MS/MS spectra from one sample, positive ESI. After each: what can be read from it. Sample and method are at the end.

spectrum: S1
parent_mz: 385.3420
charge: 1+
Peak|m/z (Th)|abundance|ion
1|85.0285|1.00|C4H5O2+
2|60.0811|0.22|C3H10N+
3|72.0811|0.21|C4H10N+
4|93.0699|0.11|C7H9+
5|81.0699|0.10|C6H9+
6|107.0854|0.09|C8H11+
7|67.0545|0.09|C5H7+
8|86.0320|0.08|
9|95.0856|0.08|C7H11+
10|157.0506|0.08|
11|121.1006|0.07|C9H13+
12|385.3436|0.06|C22H45N2O3+ precursor
13|364.8308|0.06|
14|148.0173|0.06|
15|55.0550|0.05|C4H7+
Call: Likely formula C22H44N2O3 ([M+H]+, ion C22H45N2O3+). This scan alone may not settle the call. RT 4.5 min.

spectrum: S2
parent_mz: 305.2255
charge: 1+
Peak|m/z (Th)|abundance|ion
1|305.2272|1.00|C23H29+ precursor
2|80.0496|0.49|
3|195.1168|0.44|C15H15+
4|209.1323|0.23|C16H17+ (loss of C7H12)
5|159.1167|0.14|C12H15+
6|223.1466|0.11|
7|95.0856|0.11|C7H11+
8|145.1014|0.07|C11H13+
9|109.1010|0.07|C8H13+
10|87.0210|0.06|
11|290.0703|0.06|
12|81.0700|0.05|C6H9+
13|124.9335|0.05|
14|120.0034|0.05|
Call: Tentative composition C23H29+. This ion alone may not settle the call. RT 4.4 min.

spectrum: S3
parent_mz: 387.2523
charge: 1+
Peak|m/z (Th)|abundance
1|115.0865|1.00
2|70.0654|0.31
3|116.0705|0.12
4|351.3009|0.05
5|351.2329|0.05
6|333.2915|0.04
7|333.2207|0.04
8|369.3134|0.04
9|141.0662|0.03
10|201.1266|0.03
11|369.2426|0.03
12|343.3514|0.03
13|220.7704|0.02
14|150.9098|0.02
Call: Small ions: 116.0705 C5H10NO2+, 115.0865 C5H11N2O+, 70.0654 C4H8N+. Commonly read as 70.0654 (proline immonium), though other structures fit. Formula: undetermined. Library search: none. RT 5.4 min.

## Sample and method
Organism or sample type: Mus musculus
Acquired on: Q Exactive
This injection: latitude and longitude as deposited: 40.10 N, 107.25 W; method: C18 reverse phase, positive mode, Q Exactive; time: day -1; treatment: heat-killed Mycobacterium vaccae immunization (vs vehicle); setting: normal light:dark cycle; social defeat: SHC; material: feces; strain: C57BL/6N
Dataset: ONR Primary - Stool
Keywords: GNPS, stool, sleep, metabolomics
